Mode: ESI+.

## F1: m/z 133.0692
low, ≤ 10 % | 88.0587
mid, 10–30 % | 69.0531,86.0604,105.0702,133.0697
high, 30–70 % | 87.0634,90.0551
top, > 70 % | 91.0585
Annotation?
Composition C5H10NO3+; not identified further. What was isolated is the M+1 isotope of that ion. The spectrum may be mixed. Eluted at 8.7 min. Energy setting: 40.

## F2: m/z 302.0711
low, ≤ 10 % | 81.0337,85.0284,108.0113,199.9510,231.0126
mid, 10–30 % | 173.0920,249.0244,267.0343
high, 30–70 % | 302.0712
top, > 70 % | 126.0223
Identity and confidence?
Precursor loses H2O + NH3 to 267.0343. By mass alone: 85.0284 C4H5O2+, 81.0337 C5H5O+. Formula: undetermined. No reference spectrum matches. Eluted at 8.7 min. Energy setting: 40.

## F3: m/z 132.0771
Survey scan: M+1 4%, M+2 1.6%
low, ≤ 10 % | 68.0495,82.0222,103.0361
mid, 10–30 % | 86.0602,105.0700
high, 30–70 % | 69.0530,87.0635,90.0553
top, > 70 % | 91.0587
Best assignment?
Best ion formula, uncertain: C4H10N3O2+. Much of the strong signal is not assigned to this ion. Eluted at 8.6 min. Energy setting: 40.

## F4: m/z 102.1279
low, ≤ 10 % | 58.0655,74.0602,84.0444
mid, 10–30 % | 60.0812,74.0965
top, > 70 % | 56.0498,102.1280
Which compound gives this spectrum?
Ion C6H16N+, likely [M+H]+ of C6H15N; structure open. The spectrum may be mixed. Eluted at 8.8 min. Energy setting: 40.

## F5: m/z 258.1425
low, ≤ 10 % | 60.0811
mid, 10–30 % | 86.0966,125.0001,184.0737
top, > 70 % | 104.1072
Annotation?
By mass alone: 104.1072 C5H14NO+, 86.0966 C5H12N+, 60.0811 C3H10N+. Formula: undetermined. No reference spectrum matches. The spectrum may be mixed. Eluted at 8.6 min. Energy setting: 40.

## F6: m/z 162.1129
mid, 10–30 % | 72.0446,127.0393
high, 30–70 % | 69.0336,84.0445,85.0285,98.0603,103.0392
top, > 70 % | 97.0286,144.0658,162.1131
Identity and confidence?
Composition C7H16NO3+; not identified further. The spectrum may be mixed. Eluted at 8.7 min. Energy setting: 40.

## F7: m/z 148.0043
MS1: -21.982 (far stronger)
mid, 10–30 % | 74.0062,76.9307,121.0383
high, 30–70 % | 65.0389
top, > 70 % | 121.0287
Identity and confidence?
Composition C2H7NNaO3S+; not identified further. Another ion of the same compound would help confirm this. Much of the strong signal is not assigned to this ion. Eluted at 8.8 min. Energy setting: 40.

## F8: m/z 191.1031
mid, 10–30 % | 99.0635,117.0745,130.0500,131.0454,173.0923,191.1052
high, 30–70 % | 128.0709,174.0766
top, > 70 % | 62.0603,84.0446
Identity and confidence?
[M+H]+ of C7H14N2O4; best candidate, uncertain: n5-(2-hydroxyethyl)-l-glutamine, NC(CCC(=O)NCCO)C(=O)O. Likely class: Carboxylic acids and derivatives. Eluted at 8.7 min. Energy setting: 40.
Fragment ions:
- 62.0603 = C2H8NO+
- 84.0446 = C4H6NO+
- 128.0709 = C6H10NO2+ (CH5NO2 lost)
- 130.0500 = C5H8NO3+ (C2H7NO lost)
- 131.0454 = C4H7N2O3+ (C3H8O lost)
- 173.0923 = C7H13N2O3+ (H2O lost)
- 174.0766 = C7H12NO4+ (NH3 lost)
- 191.1052 = C7H15N2O4+ (precursor)
Possible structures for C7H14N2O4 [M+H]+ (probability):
- n5-(2-hydroxyethyl)-l-glutamine, NC(CCC(=O)NCCO)C(=O)O (0.62)
- 2-amino-5-(2-aminoethoxy)-5-oxopentanoic acid, NCCOC(=O)CCC(N)C(=O)O (0.12)
- other (0.26)

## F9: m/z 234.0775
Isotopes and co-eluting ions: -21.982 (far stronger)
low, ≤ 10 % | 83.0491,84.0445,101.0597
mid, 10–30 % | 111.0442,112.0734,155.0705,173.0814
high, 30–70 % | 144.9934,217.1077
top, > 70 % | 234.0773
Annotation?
Ion C7H17NNaO4S+, likely [M+Na]+ of C7H17NO4S; structure open. Likely class: Organic sulfonic acids and derivatives. Eluted at 8.7 min. Energy setting: 40.
Fragment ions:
- 83.0491 = C5H7O+
- 84.0445 = C4H6NO+
- 101.0597 = C5H9O2+
- 111.0442 = C6H7O2+
- 112.0734 = C4H11NNaO+
- 144.9934 = C3H6NaO3S+ (C4H11NO lost)
- 234.0773 = C7H17NNaO4S+ (precursor)
Possible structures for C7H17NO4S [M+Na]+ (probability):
- C[N+](C)(CCO)CCCS(=O)(=O)[O-] (0.34)
- other (0.66)

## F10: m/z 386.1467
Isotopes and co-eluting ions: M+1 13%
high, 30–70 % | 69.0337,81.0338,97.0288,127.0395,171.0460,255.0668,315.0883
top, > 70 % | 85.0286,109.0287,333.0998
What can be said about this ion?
By mass alone: 127.0395 C6H7O3+, 109.0287 C6H5O2+, 97.0288 C5H5O2+, 85.0286 C4H5O2+, 81.0338 C5H5O+, 69.0337 C4H5O+. Formula: undetermined. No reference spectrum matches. Eluted at 8.7 min. Energy setting: 40.

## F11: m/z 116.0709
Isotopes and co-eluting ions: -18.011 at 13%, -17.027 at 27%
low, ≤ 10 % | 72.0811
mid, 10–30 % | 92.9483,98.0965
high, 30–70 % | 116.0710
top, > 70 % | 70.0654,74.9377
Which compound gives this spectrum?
Ion C5H10NO2+, likely [M+H]+ of C5H9NO2; structure open. Eluted at 8.7 min. Energy setting: 40.

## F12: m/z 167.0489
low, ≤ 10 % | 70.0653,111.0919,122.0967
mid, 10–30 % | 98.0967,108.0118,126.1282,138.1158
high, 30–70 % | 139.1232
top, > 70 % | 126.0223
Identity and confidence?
Composition C4H11N2O3S+; not identified further. Another ion of the same compound would help confirm this. The spectrum may be mixed. Eluted at 8.7 min. Energy setting: 40.

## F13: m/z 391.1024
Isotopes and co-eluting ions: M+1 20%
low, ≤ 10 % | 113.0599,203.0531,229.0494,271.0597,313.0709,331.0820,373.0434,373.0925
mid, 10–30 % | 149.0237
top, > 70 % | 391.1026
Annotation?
Precursor loses H2O to 373.0925, C2H4O2 to 331.0820, C6H10O5 to 229.0494. By mass alone: 113.0599 C6H9O2+. Formula: undetermined. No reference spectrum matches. Eluted at 8.7 min. Energy setting: 40.

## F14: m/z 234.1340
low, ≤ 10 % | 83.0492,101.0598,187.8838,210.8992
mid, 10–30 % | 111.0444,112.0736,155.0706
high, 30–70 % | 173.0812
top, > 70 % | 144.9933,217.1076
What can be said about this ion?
Composition C10H20NO5+; not identified further. The spectrum may be mixed. Eluted at 8.7 min. Energy setting: 40.
Fragment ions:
- 83.0492 = C5H7O+
- 101.0598 = C5H9O2+
- 111.0444 = C6H7O2+
- 155.0706 = C8H11O3+ (C2H9NO2 lost)
- 173.0812 = C8H13O4+ (C2H7NO lost)
- 217.1076 = C10H17O5+ (NH3 lost)

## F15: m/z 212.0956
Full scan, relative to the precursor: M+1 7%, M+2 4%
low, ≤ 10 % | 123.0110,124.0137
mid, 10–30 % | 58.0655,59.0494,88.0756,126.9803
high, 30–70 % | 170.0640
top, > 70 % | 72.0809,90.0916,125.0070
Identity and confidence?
Ion C7H18NO4S+, likely [M+H]+ of C7H17NO4S; structure open. Likely class: Organic sulfonic acids and derivatives. Eluted at 8.7 min. Energy setting: 40.
Fragment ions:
- 58.0655 = C3H8N+
- 59.0494 = C3H7O+
- 72.0809 = C4H10N+
- 88.0756 = C4H10NO+
- 90.0916 = C4H12NO+
- 123.0110 = C3H7O3S+ (C4H11NO lost)
Possible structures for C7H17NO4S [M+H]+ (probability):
- C[N+](C)(CCO)CCCS(=O)(=O)[O-] (0.33)
- CCN(CCO)CCCS(=O)(=O)O (in silico) (0.04)
- other (0.63)

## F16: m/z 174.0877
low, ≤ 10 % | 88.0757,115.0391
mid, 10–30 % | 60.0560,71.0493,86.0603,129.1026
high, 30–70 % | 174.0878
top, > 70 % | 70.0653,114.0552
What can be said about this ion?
[M+H]+ of C6H11N3O3; best candidate, uncertain: 2-oxoarginine, N=C(N)NCCCC(=O)C(=O)O. Likely class: Carboxylic acids and derivatives. Eluted at 8.8 min. Energy setting: 40.
Fragment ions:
- 70.0653 = C4H8N+
- 71.0493 = C4H7O+
- 86.0603 = C4H8NO+ (C2H4N2O2 lost)
- 88.0757 = C4H10NO+ (C2H2N2O2 lost)
- 114.0552 = C5H8NO2+ (CH4N2O lost)
- 115.0391 = C5H7O3+ (CH5N3 lost)
- 174.0878 = C6H12N3O3+ (precursor)
Possible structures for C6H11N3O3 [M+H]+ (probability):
- 2-oxoarginine, N=C(N)NCCCC(=O)C(=O)O (0.68)
- other (0.32)

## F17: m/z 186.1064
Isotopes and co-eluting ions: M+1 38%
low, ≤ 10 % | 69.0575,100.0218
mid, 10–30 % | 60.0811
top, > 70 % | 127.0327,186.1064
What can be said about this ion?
Precursor loses C3H9N to 127.0327. By mass alone: 60.0811 C3H10N+. Formula: undetermined. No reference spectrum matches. Eluted at 8.6 min. Energy setting: 40.

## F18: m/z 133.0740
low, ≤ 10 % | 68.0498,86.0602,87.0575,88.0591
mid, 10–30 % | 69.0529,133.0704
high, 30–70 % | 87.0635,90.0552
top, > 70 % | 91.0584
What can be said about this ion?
By mass alone: 90.0552 C3H8NO2+, 86.0602 C4H8NO+. Formula: undetermined. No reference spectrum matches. The spectrum may be mixed. Eluted at 8.7 min. Energy setting: 40.

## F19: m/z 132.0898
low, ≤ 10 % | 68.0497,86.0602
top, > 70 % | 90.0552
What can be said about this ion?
By mass alone: 90.0552 C3H8NO2+, 86.0602 C4H8NO+. Formula: undetermined. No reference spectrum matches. The spectrum may be mixed. Eluted at 8.7 min. Energy setting: 40.

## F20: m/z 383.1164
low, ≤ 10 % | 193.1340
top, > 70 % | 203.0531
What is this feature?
Best ion formula, uncertain: C12H24NaO12+. A better scan would help confirm this. Eluted at 8.7 min. Energy setting: 40.
Fragment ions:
- 203.0531 = C6H12NaO6+

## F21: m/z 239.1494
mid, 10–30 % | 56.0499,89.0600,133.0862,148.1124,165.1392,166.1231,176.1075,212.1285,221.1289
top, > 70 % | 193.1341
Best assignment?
Best ion formula, uncertain: C10H23O6+. A better scan would help confirm this. Much of the strong signal is not assigned to this ion. The spectrum may be mixed. Eluted at 8.6 min. Energy setting: 40.

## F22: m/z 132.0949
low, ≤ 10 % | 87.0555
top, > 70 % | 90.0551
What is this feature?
Formula: undetermined. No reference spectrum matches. The spectrum may be mixed. Eluted at 8.8 min. Energy setting: 40.

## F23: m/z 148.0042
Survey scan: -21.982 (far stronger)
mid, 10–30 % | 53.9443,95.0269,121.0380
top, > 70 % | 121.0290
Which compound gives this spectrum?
Best ion formula, uncertain: C2H7NNaO3S+. Much of the strong signal is not assigned to this ion. Eluted at 8.6 min. Energy setting: 40.

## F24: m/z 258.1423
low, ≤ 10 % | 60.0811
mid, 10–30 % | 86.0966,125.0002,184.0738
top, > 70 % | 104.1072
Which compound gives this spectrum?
By mass alone: 104.1072 C5H14NO+, 86.0966 C5H12N+, 60.0811 C3H10N+. Formula: undetermined. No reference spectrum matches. The spectrum may be mixed. Eluted at 8.6 min. Energy setting: 40.

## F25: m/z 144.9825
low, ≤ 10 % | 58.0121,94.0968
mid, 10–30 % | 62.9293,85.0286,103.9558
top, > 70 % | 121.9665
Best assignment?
Reads as inorganic or metal-containing ion. The spectrum may be mixed. Eluted at 8.8 min. Energy setting: 40.

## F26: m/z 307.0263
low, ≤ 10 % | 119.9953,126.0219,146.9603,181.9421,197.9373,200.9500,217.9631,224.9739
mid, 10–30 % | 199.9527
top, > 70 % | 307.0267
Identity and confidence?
Reads as inorganic or metal-containing ion. Eluted at 8.7 min. Energy setting: 40.

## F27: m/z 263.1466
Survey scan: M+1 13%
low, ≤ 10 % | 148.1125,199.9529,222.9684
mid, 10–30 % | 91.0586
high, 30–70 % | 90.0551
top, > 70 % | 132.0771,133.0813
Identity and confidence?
Best ion formula, uncertain: C8H19N6O4+. Likely class: Carboxylic acids and derivatives. Eluted at 8.8 min. Energy setting: 40.
Fragment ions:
- 90.0551 = C3H8NO2+
- 132.0771 = C4H10N3O2+

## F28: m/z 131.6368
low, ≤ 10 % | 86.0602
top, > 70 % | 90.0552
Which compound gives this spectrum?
Formula: undetermined. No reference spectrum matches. The spectrum may be mixed. Eluted at 8.7 min. Energy setting: 40.

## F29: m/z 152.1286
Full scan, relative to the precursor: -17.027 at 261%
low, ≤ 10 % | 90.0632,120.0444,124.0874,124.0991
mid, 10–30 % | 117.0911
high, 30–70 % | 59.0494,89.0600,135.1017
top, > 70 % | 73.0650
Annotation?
[M+NH4]+ of C6H14O3; a weak lead is 2-(2-Ethoxyethoxy)ethanol, CCOCCOCCO or something close to it. Likely class: Organooxygen compounds. Eluted at 8.7 min. Energy setting: 40.
Fragment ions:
- 59.0494 = C3H7O+ (C3H11NO2 lost)
- 73.0650 = C4H9O+ (C2H9NO2 lost)
- 89.0600 = C4H9O2+ (C2H9NO lost)
- 117.0911 = C6H13O2+ (H2O + NH3 lost)
- 135.1017 = C6H15O3+ (NH3 lost)
Possible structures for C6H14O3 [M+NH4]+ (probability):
- 2-(2-Ethoxyethoxy)ethanol, CCOCCOCCO (0.47)
- other (0.53)

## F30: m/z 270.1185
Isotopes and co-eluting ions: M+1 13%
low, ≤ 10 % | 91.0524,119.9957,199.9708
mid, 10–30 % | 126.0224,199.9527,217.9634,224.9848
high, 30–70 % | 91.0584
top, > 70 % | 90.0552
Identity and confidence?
Best ion formula, uncertain: C9H20NO8+. A better scan would help confirm this. Much of the strong signal is not assigned to this ion. Eluted at 8.8 min. Energy setting: 40.

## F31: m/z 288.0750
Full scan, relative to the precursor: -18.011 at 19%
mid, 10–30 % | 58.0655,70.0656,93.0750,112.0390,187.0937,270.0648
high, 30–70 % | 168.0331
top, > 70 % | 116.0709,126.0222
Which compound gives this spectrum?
Precursor loses H2O to 270.0648, C6H10O5 to 126.0222. Formula candidates: C8H18NO8S+ 0.86. If C8H18NO8S+: main product ions: 270.0648 C8H16NO7S+, 168.0331 C4H10NO4S+, 126.0222 C2H8NO3S+, 116.0709 C5H10NO2+, 112.0390 C5H6NO2+, 70.0656 C4H8N+, 58.0655 C3H8N+. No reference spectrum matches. Eluted at 8.7 min. Energy setting: 40.

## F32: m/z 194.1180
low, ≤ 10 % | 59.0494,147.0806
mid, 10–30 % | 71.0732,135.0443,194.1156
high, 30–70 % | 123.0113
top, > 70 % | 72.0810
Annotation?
By mass alone: 72.0810 C4H10N+, 59.0494 C3H7O+. Formula: undetermined. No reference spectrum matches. The spectrum may be mixed. Eluted at 8.6 min. Energy setting: 40.

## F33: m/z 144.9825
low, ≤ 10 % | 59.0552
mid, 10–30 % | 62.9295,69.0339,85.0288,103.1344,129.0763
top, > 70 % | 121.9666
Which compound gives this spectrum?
Reads as inorganic or metal-containing ion. A better scan would help confirm this. Eluted at 8.6 min. Energy setting: 40.

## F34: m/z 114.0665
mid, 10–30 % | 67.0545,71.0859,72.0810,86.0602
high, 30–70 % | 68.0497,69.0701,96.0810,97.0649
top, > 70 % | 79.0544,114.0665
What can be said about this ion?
Composition C4H8N3O+; not identified further. The spectrum may be mixed. Eluted at 8.7 min. Energy setting: 40.

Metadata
Mass spectrometer: Thermo Q Exactive HF-X Orbitrap
Method: positive ion data-dependent MS/MS
Run type: pooled QC
Sample: material: Blood (serum); chromatography: HILIC; SeQuant ZIC- pHILIC (150 x 2.1mm,5um)
Study: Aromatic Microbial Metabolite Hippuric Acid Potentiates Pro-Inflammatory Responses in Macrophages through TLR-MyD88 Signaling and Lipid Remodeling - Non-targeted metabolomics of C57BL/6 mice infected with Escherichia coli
